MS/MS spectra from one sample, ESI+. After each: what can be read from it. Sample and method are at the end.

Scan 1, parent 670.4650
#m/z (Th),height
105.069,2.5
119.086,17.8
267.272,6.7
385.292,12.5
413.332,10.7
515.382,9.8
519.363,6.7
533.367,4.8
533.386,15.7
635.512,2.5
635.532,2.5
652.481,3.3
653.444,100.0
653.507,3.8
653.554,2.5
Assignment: Ion C40H64NO7+, likely [M+NH4]+ of C40H60O7; structure open. It comes off at 5.4 min.
Assigned peaks: 119.086 C9H11+; 385.292 C22H41O5+; 533.386 C32H53O6+; 653.444 C40H61O7+
Possible structures for C40H60O7 [M+NH4]+ (probability): CCCCCCCCCCCCCCCCCC(=O)OCC(O)C1OC(c2ccc(C)cc2)OC2COC(c3ccc(C)cc3)OC21 (0.30); CCCCCCCCCCCCCCCCCC(=O)OCC(O)C1OC(c2ccc(C)c(C)c2)OC2COC(c3ccccc3)OC21 (in silico) (0.03); CCCCCCCCCCCCCCCC(=O)OCC(O)C1OC(c2ccc(CC)cc2)OC2COC(c3ccc(CC)cc3)OC21 (in silico) (0.03); something else (0.64)

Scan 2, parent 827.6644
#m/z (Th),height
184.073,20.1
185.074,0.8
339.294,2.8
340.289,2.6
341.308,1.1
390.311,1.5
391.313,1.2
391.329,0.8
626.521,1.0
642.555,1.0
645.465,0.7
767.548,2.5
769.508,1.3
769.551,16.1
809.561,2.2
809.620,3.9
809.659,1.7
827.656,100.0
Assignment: Best ion formula, uncertain: C47H92N2O7P+. It comes off at 5.7 min.
Assigned peaks: 184.073 C5H15NO4P+; 390.311 C21H45NO3P+; 642.555 C38H77NO4P+; 809.659 C47H90N2O6P+; 827.656 C47H92N2O7P+ precursor

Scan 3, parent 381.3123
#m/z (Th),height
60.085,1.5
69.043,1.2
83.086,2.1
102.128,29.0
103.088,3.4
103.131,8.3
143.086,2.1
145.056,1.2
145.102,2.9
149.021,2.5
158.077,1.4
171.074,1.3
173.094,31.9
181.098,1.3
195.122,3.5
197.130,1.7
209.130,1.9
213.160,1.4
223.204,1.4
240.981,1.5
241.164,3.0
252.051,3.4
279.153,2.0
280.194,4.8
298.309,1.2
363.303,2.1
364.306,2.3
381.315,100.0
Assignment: Small ions: 145.102 C11H13+, 143.086 C11H11+, 102.128 C6H16N+, 83.086 C6H11+. No formula scored well. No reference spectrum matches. It comes off at 5.0 min.

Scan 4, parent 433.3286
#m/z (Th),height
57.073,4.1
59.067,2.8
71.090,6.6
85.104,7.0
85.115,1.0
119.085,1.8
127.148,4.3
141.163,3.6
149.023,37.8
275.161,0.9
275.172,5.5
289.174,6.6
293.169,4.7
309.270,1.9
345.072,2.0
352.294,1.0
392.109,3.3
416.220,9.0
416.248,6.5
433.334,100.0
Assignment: The ion is C27H45O4+. A better scan would help confirm this. It comes off at 5.0 min.

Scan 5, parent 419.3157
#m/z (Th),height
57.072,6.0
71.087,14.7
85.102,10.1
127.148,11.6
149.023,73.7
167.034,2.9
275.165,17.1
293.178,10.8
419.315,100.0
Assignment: [M+H]+ of C26H42O4; probably Diisononyl phthalate, CC(C)CCCCCCOC(=O)c1ccccc1C(=O)OCCCCCCC(C)C or a near isomer. Likely class: Benzene and substituted derivatives. It comes off at 4.8 min.
Assigned peaks: 85.102 C6H13+; 127.148 C9H19+; 149.023 C8H5O3+; 275.165 C17H23O3+; 419.315 C26H43O4+ precursor
Possible structures for C26H42O4 [M+H]+ (probability): Diisononyl phthalate, CC(C)CCCCCCOC(=O)c1ccccc1C(=O)OCCCCCCC(C)C (0.76); Bis(3,5,5-trimethylhexyl) phthalate, CC(CCOC(=O)c1ccccc1C(=O)OCCC(C)CC(C)(C)C)CC(C)(C)C (0.08); something else (0.16)

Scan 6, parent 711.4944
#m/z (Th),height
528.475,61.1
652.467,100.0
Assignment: Best ion formula, uncertain: C42H67N2O7+. This ion alone may not settle the call. It comes off at 5.4 min.

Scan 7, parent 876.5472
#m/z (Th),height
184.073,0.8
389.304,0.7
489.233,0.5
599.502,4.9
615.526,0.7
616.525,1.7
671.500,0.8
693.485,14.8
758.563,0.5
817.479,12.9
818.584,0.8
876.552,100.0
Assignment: Ion C50H80NNaO8P+, likely [M+Na]+ of C50H80NO8P; structure open. Likely class: Glycerophospholipids. A better scan would help confirm this. It comes off at 5.6 min.
Assigned peaks: 817.479 C47H71NaO8P+; 876.552 C50H80NNaO8P+ precursor

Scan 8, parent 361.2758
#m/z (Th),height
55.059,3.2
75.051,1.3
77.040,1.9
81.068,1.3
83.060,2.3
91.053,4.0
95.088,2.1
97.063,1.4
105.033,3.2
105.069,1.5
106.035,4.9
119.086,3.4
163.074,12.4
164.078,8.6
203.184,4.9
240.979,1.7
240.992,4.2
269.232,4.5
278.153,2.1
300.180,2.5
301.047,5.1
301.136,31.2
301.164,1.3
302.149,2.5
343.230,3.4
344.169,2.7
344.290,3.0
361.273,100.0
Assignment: Best ion formula, uncertain: C23H37O3+. It comes off at 4.9 min.

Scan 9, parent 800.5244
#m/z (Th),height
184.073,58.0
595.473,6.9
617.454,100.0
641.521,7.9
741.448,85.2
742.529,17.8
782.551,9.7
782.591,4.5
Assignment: Tentatively the lipid PC 36:6 (C44H76NO8P, [M+Na]+). It comes off at 5.3 min.
Assigned peaks: 741.448 C41H67NaO8P+

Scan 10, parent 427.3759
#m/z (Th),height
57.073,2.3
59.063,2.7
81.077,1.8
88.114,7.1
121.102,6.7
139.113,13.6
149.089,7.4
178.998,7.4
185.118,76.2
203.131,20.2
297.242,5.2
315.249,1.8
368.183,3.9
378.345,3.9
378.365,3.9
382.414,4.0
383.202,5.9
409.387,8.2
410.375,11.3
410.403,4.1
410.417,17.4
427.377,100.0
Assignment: Ion C26H51O4+, likely [M+H]+ of C26H50O4; structure open. A better scan would help confirm this. It comes off at 5.3 min.
Assigned peaks: 121.102 C9H13+; 139.113 C9H15O+; 185.118 C10H17O3+; 297.242 C18H33O3+; 427.377 C26H51O4+ precursor
Possible structures for C26H50O4 [M+H]+ (probability): Dioctyl sebacate, CCCCCCCCOC(=O)CCCCCCCCC(=O)OCCCCCCCC (0.30); bis (2ethylhexyl) sebacate, CCCCC(CC)COC(=O)CCCCCCCCC(=O)OCC(CC)CCCC (0.13); bis(6-methylheptyl) decanedioate, CC(C)CCCCCOC(=O)CCCCCCCCC(=O)OCCCCCC(C)C (0.04); something else (0.53)

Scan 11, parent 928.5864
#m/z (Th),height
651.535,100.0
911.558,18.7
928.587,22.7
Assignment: Tentatively the lipid PI 40:6 (C49H83O13P, [M+NH4]+). It comes off at 5.5 min.
Assigned peaks: 911.558 C49H84O13P+; 928.587 C49H87NO13P+ precursor

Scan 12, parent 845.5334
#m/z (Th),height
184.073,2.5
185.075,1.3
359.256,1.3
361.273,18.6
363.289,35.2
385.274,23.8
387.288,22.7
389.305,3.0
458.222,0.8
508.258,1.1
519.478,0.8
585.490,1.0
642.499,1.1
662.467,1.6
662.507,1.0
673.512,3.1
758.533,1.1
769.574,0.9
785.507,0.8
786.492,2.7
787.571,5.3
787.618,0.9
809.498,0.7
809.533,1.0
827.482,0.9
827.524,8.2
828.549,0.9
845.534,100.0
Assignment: Best ion formula, uncertain: C48H78O10P+. It comes off at 4.9 min.
Assigned peaks: 361.273 C23H37O3+; 363.289 C23H39O3+; 387.288 C25H39O3+; 389.305 C25H41O3+; 827.524 C48H76O9P+; 845.534 C48H78O10P+ precursor

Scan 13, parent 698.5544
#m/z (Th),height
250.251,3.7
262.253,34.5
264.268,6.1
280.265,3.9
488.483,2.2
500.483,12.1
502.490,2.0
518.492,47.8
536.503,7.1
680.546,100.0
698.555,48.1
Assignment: Tentatively the lipid HexCer 34:2;O2 (C40H75NO8, [M+H]+). It comes off at 5.6 min.
Assigned peaks: 262.253 C18H32N+; 264.268 C18H34N+; 500.483 C34H62NO+; 518.492 C34H64NO2+; 536.503 C34H66NO3+; 680.546 C40H74NO7+; 698.555 C40H76NO8+ precursor

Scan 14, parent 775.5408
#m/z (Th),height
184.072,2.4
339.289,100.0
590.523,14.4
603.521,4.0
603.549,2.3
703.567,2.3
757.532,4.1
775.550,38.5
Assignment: Ion C42H80O10P+, likely [M+H]+ of C42H79O10P; structure open. It comes off at 5.7 min.
Assigned peaks: 339.289 C21H39O3+; 775.550 C42H80O10P+ precursor

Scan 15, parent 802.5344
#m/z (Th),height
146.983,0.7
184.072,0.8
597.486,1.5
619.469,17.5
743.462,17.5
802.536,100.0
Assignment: Likely the lipid PC 36:5 (C44H78NO8P, [M+Na]+). It comes off at 5.6 min.
Assigned peaks: 146.983 C2H5NaO4P+; 743.462 C41H69NaO8P+; 802.536 C44H78NNaO8P+ precursor

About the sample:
Sample origin: Mus musculus
Study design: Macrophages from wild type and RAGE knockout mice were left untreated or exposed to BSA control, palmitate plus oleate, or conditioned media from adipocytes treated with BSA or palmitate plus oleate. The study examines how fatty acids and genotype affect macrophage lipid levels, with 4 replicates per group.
Material: macrophages
Genotype: RAGE knockout
Method: QTOF positive mode
Project: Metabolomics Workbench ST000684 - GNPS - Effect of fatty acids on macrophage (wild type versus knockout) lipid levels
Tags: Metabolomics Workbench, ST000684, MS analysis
